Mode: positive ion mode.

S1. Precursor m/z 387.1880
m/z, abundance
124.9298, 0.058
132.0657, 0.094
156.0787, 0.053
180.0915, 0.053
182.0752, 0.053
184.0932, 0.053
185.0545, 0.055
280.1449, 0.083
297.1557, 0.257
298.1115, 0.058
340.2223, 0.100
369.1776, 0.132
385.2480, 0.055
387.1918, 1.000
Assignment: Neutral losses: H2O to 369.1776. Fragments with one fitting formula: 132.0657 C5H10NO3+. tR 2.2 min.

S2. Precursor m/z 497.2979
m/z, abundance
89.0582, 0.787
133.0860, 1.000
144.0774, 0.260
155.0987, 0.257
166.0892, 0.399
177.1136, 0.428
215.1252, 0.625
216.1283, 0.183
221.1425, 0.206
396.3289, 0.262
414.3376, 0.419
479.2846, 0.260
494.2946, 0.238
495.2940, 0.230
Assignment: Neutral losses: H2O to 479.2846. Fragments with one fitting formula: 133.0860 C6H13O3+. Often a marker: 133.0860 (polyethylene glycol unit); isomers are possible. tR 3.7 min.

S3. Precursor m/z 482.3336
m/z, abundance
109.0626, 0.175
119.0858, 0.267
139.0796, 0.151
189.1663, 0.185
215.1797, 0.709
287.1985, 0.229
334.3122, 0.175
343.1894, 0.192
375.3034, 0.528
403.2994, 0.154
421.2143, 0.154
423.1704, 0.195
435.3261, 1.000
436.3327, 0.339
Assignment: Fragments with one fitting formula: 119.0858 C9H11+. tR 5.2 min.

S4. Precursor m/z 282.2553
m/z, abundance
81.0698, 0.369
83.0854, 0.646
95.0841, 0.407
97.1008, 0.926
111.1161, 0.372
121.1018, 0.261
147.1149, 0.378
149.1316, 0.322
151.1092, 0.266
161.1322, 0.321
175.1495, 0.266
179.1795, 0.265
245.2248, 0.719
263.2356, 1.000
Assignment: Fragments with one fitting formula: 121.1018 C9H13+, 97.1008 C7H13+, 83.0854 C6H11+, 81.0698 C6H9+. tR 7.3 min.

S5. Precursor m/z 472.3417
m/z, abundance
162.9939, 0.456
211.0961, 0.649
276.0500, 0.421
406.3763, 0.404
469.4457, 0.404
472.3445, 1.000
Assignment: Best ion formula, uncertain: C29H46NO4+. tR 10.5 min.

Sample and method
Sample origin: Homo sapiens
Mass spectrometer: maXis impact HD
Sample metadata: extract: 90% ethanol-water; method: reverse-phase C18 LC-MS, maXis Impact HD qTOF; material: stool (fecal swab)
Data set: American Gut Phase 1 - Metabolomics
